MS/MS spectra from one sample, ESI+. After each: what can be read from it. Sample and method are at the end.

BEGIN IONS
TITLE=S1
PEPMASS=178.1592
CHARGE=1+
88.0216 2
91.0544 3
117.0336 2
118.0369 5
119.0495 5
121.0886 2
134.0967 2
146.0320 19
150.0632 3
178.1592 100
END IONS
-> Ion formula C12H20N+; adduct and structure open. A better scan would help confirm this. Retention time: 2.9 min.

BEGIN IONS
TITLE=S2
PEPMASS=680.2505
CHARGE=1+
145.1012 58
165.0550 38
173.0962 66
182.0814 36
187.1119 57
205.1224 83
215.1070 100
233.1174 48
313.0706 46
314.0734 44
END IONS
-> Small ions: 145.1012 C11H13+. Candidate ion formulas, none certain: C27H42N3O17+ (score 0.14, explains 100%). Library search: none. Retention time: 2.9 min.

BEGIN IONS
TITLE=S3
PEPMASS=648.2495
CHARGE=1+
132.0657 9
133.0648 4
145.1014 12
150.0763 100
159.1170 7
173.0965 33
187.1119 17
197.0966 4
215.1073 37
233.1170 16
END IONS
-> Candidate ion formulas, none certain: C28H42NO16+ (score 0.84, explains 88%). The first would be C28H38O16 as [M+NH4]+. If C28H42NO16+: fragment formulas: 215.1073 C14H15O2+, 187.1119 C13H15O+, 173.0965 C12H13O+, 150.0763 C5H12NO4+. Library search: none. Retention time: 2.9 min.

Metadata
Species: Cucumis melo
MS platform: Q Exactive
Material: leaf 4
Treatment: uninoculated control
Project: bacterized plants
Tags: Bacterized plants
